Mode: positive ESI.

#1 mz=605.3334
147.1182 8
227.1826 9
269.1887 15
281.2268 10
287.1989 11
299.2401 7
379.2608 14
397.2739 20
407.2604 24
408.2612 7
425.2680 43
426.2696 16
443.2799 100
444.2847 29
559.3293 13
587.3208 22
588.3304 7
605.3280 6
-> Mass differences fit CH2O2 to 559.3293, C6H10O5 to 443.2799. Fragments with one fitting formula: 147.1182 C11H15+. Tentative formulas, best first: C32H46N4NaO6+ (93% of fragment height). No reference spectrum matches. Elutes at 267 s.

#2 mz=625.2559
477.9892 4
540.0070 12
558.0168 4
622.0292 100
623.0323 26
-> Tentative composition C36H37N2O8+. Much of the strong signal is not assigned to this ion. Elutes at 322 s.

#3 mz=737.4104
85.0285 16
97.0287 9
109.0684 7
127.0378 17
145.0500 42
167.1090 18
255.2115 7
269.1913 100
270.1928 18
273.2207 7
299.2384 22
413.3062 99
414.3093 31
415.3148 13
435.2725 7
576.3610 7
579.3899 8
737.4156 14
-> Mass differences fit C12H20O10 to 413.3062. Fragments with one fitting formula: 85.0285 C4H5O2+. Formula: undetermined. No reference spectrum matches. Elutes at 310 s.

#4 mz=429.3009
119.0853 9 C9H11+
133.1028 7 C10H13+
145.1025 5 C11H13+
147.1171 21 C11H15+
149.1323 5 C11H17+
159.1172 14 C12H15+
161.1337 100 C12H17+
162.1361 9
163.1089 4
173.1333 5 C13H17+
187.1496 4 C14H19+
255.2114 60 C19H27+
256.2134 10
273.1783 6
273.2214 94 C19H29O+
274.2272 23
-> Tentative composition C27H41O4+. Elutes at 301 s.

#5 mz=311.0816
92.0500 14 C6H6N+ (piece *c1ccc(N)cc1)
108.0454 36 C6H6NO+
109.0511 5
127.0489 5
141.0539 7
154.0623 8 C6H8N3O2+ (piece *Nc1cc(OC)nc(OC)n1)
155.0647 5 C7H11N2S+
156.0114 51 C6H6NO2S+ (piece *S(=O)(=O)c1ccc(N)cc1)
156.0767 100 C6H10N3O2+ (piece *Nc1cc(OC)nc(OC)n1)
157.0113 5
157.0794 9
173.0619 5
218.0228 6
230.0795 7
245.1012 13
311.0823 14 C12H15N4O4S+ (precursor)
-> Likely Sulfadimethoxine, COc1cc(NS(=O)(=O)c2ccc(N)cc2)nc(OC)n1 (C12H14N4O4S, [M+H]+). Class: Benzene and substituted derivatives. Elutes at 263 s.
Ranked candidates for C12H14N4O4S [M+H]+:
  Sulfadimethoxine, COc1cc(NS(=O)(=O)c2ccc(N)cc2)nc(OC)n1: 0.79
  sulphamoprine, COc1cc(OC)nc(NS(=O)(=O)c2ccc(N)cc2)n1: 0.09
  Sulfadoxine, COc1ncnc(NS(=O)(=O)c2ccc(N)cc2)c1OC: 0.05
  other: 0.07

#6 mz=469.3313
105.0717 5
175.1472 5
177.1654 6 C13H21+
189.1640 12 C14H21+
207.1731 5
217.1612 9
233.1554 8 C15H21O2+
235.1696 6 C15H23O2+
271.2037 12
317.2035 5
423.3265 34 C29H43O2+
424.3280 9
451.3215 4 C30H43O3+
469.3333 100 C30H45O4+ (precursor)
-> [M+H]+ of C30H44O4; a weak lead is 3-oxoglycyrrhetinic acid, CC1(C(=O)O)CCC2(C)CCC3(C)C(=CC(=O)C4C5(C)CCC(=O)C(C)(C)C5CCC43C)C2C1 or something close to it. Elutes at 449 s.
Ranked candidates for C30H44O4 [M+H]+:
  3-oxoglycyrrhetinic acid, CC1(C(=O)O)CCC2(C)CCC3(C)C(=CC(=O)C4C5(C)CCC(=O)C(C)(C)C5CCC43C)C2C1: 0.12
  other: 0.88

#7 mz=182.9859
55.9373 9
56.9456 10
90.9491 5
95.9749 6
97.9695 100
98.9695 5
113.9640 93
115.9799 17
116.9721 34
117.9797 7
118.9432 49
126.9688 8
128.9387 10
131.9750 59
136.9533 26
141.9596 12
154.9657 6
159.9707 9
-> Reads as inorganic or metal-containing ion. Elutes at 800 s.

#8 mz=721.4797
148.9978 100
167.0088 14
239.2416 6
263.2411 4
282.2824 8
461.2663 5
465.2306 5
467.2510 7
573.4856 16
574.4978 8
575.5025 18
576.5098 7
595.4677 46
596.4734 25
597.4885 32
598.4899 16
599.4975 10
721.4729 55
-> Tentative formulas, best first: C39H71NaO8P+ (82% of fragment height). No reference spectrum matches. Elutes at 656 s.

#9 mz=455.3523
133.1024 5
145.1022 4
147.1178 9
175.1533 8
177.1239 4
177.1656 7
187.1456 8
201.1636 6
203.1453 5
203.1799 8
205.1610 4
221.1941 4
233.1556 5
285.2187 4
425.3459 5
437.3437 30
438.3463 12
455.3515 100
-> Mass differences fit H2O to 437.3437. Fragments with one fitting formula: 147.1178 C11H15+, 145.1022 C11H13+, 133.1024 C10H13+. Formula: undetermined. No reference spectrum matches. Elutes at 464 s.

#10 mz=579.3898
115.0757 5 C6H11O2+
161.1333 21 C12H17+
255.2113 22 C19H27+
256.2148 4
273.2219 100 C19H29O+
274.2249 23
417.3363 19
418.3404 5
579.3884 6 C33H55O8+ (precursor)
-> [M+H]+ of C33H54O8; probably Timosaponin a1, CC1CCC2(OC1)OC1CC3C4CCC5CC(OC6OC(CO)C(O)C(O)C6O)CCC5(C)C4CCC3(C)C1C2C or a near isomer. Elutes at 272 s.
Ranked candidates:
  Timosaponin a1, CC1CCC2(OC1)OC1CC3C4CCC5CC(OC6OC(CO)C(O)C(O)C6O)CCC5(C)C4CCC3(C)C1C2C as [M+H]+: 0.20
  Asparagoside B, CC(CCC1(O)OC2CC3C4CCC5CC(O)CCC5(C)C4CCC3(C)C2C1C)COC1OC(CO)C(O)C(O)C1O as [M+H-H2O]+: 0.07
  other: 0.73

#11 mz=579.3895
115.0761 6 C6H11O2+
161.1332 22 C12H17+
255.2118 24 C19H27+
256.2155 6
273.2222 100 C19H29O+
274.2253 23
417.3375 18 C27H45O3+
418.3411 6
579.3912 8 C33H55O8+ (precursor)
-> [M+H]+ of C33H54O8; probably Timosaponin a1, CC1CCC2(OC1)OC1CC3C4CCC5CC(OC6OC(CO)C(O)C(O)C6O)CCC5(C)C4CCC3(C)C1C2C or a near isomer. Elutes at 332 s.
Ranked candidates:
  Timosaponin a1, CC1CCC2(OC1)OC1CC3C4CCC5CC(OC6OC(CO)C(O)C(O)C6O)CCC5(C)C4CCC3(C)C1C2C as [M+H]+: 0.20
  Asparagoside B, CC(CCC1(O)OC2CC3C4CCC5CC(O)CCC5(C)C4CCC3(C)C2C1C)COC1OC(CO)C(O)C(O)C1O as [M+H-H2O]+: 0.07
  other: 0.73

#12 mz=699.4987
109.1012 7 C8H13+
121.1010 8 C9H13+
135.1200 5
137.1340 4 C10H17+
147.1186 5 C11H15+
183.0424 15 C5H12O5P+
239.2406 16
261.2226 15 C18H29O+
282.2780 4
313.2749 22 C19H37O3+
314.2771 4
335.2572 9
573.4887 100 C37H65O4+
574.4922 37
575.5013 38
576.5062 16
599.5033 5
-> [M+H]+ of C39H71O8P; a weak lead is CCC=CCC=CCC=CCCCCCCCC(=O)OC(COC(=O)CCCCCCCCCCCCCCC)COP(=O)(O)OCC or something close to it. Class: Glycerophospholipids. Elutes at 593 s.
Ranked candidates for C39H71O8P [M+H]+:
  CCC=CCC=CCC=CCCCCCCCC(=O)OC(COC(=O)CCCCCCCCCCCCCCC)COP(=O)(O)OCC: 0.67
  CCC=CCC=CCC=CCCCCCCCC(=O)OCC(COP(=O)(O)OCC)OC(=O)CCCCCCCCCCCCCCC (in silico): 0.04
  other: 0.29

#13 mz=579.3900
145.0520 4
147.1168 4 C11H15+
161.1326 18 C12H17+
255.2115 21 C19H27+
273.2220 100 C19H29O+
274.2245 19
417.3376 40 C27H45O3+
418.3384 10
-> [M+H]+ of C33H54O8; probably Timosaponin a1, CC1CCC2(OC1)OC1CC3C4CCC5CC(OC6OC(CO)C(O)C(O)C6O)CCC5(C)C4CCC3(C)C1C2C or a near isomer. Elutes at 304 s.
Ranked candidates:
  Timosaponin a1, CC1CCC2(OC1)OC1CC3C4CCC5CC(OC6OC(CO)C(O)C(O)C6O)CCC5(C)C4CCC3(C)C1C2C as [M+H]+: 0.20
  Asparagoside B, CC(CCC1(O)OC2CC3C4CCC5CC(O)CCC5(C)C4CCC3(C)C2C1C)COC1OC(CO)C(O)C(O)C1O as [M+H-H2O]+: 0.07
  other: 0.73

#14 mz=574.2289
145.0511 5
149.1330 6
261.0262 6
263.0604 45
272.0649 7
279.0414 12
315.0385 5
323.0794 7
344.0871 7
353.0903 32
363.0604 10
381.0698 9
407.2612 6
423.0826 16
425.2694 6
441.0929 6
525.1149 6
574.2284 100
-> Fragments with one fitting formula: 149.1330 C11H17+. Formula: undetermined. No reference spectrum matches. Elutes at 265 s.

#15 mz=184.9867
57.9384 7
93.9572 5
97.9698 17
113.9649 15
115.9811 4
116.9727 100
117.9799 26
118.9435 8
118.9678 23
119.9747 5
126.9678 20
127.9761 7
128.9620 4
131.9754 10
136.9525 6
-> Reads as inorganic or metal-containing ion. Elutes at 795 s.

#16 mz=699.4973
95.0906 6
121.1038 7
123.1188 7
149.1341 5 C11H17+
161.1335 5 C12H17+
183.0436 17 C5H12O5P+
190.9034 5
203.0542 7
239.2397 15
261.2198 5
263.2373 5 C18H31O+
313.2723 17
314.2777 6
573.4892 100 C37H65O4+
574.4920 49
575.5046 77 C37H67O4+
576.5114 13 C37H68O4+•
577.5100 6
-> Tentative composition C39H72O8P+. Another ion of the same compound would help confirm this. Elutes at 625 s.

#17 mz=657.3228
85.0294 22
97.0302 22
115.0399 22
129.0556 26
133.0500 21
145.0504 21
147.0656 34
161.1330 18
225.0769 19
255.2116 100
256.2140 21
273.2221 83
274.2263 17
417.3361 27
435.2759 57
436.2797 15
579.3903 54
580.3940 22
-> Fragments with one fitting formula: 161.1330 C12H17+, 129.0556 C6H9O3+, 115.0399 C5H7O3+, 85.0294 C4H5O2+. Formula: undetermined. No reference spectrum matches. Elutes at 286 s.

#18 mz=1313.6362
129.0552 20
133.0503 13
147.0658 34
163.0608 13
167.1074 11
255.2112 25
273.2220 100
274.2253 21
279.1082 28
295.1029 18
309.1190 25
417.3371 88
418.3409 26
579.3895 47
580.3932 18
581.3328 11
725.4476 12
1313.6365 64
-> C61H99O30+; most likely C61H98O30 as [M+H]+. No structure assigned. The selected precursor is its M+2 isotope peak. Elutes at 286 s.

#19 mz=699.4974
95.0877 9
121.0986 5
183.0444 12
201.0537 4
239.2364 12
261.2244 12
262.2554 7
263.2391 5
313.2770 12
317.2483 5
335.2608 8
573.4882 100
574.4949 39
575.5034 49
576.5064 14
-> Tentative composition C39H72O8P+. Another ion of the same compound would help confirm this. Elutes at 594 s.

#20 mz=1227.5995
127.0396 12 C6H7O3+
145.0500 50 C6H9O4+
163.0607 66 C6H11O5+
167.1074 9 C10H15O2+
255.2112 34 C19H27+
273.2218 100 C19H29O+
274.2254 20
325.1137 69 C12H21O10+
399.3264 18 C27H43O2+
417.3370 91 C27H45O3+
418.3402 27
435.2751 41 C25H39O6+
436.2784 11
579.3893 88
580.3926 32
741.4419 36
742.4448 16
1227.6001 65 C57H95O28+ (precursor)
-> [M+H-H2O]+ of C57H96O29; a weak lead is CC(CCC1(O)OC2CC3C4CCC5CC(OC6OC(CO)C(OC7OC(CO)C(O)C(OC8OC(CO)C(O)C(O)C8O)C7OC7OC(CO)C(O)C(O)C7O)C(O)C6O)CCC5(C)C4CCC3(C)C2C1C)COC1OC(CO)C(O)C(O)C1O or something close to it. Class: Steroids and steroid derivatives. Elutes at 270 s.

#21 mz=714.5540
135.1199 7
183.0441 7 C12H7O2+
233.2309 5
250.2520 13
262.2536 100 C18H32N+
263.2582 17
272.2535 5
280.2641 17 C18H34NO+
282.2809 25 C18H36NO+
339.2906 12 C21H39O3+
516.4761 20
517.4795 12 C38H61+
518.4868 10
534.4925 21 C34H64NO3+
535.4911 8 C38H63O+
573.4866 19
575.4995 18
696.5475 6 C40H74NO8+
-> A weak lead: HexCer 34:2;O3, C40H75NO9, [M+H]+. Elutes at 597 s.

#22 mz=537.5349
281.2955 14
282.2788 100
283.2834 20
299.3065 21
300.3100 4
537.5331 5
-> Tentative composition C34H69N2O2+. A better scan would help confirm this. Elutes at 717 s.

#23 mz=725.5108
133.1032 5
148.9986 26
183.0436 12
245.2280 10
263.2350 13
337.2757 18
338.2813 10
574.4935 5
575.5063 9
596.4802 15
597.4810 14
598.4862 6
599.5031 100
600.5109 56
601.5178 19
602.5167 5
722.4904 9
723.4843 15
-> Tentative composition C41H74O8P+. A better scan would help confirm this. Elutes at 583 s.

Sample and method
Source given for the study: food metagenome
Mass spectrometer: maXis
Study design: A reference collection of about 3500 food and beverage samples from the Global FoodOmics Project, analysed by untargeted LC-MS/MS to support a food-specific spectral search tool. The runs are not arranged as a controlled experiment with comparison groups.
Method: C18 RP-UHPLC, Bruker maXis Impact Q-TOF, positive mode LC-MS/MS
Extract: ethanol
Material: food and beverage
Study: Global Foodomics dataset 3500
Keywords: food
